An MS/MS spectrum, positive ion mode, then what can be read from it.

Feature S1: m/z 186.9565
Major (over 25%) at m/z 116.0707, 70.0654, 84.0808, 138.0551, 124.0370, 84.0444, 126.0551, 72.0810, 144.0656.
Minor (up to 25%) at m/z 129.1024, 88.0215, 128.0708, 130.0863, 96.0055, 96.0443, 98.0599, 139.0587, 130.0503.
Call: Reads as iron adduct ion (FeC4H5NO4+). This scan alone may not settle the call. Confidence 0.90. Retention time: 0.3 min.

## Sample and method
Sample origin: Mus musculus
Instrument: Q-Exactive
Preparation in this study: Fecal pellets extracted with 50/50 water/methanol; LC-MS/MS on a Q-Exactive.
Sample metadata: setting: On counter; medium: high-fat diet; dose: 4 weeks; genotype: LDLR knockout; time: collection 9; cage: 11; extract: 50/50 water/methanol; material: feces; treatment: room air control; latitude and longitude as deposited: 32.84 N, 117.26 W
Data set: Mouse Fecal Metabolites
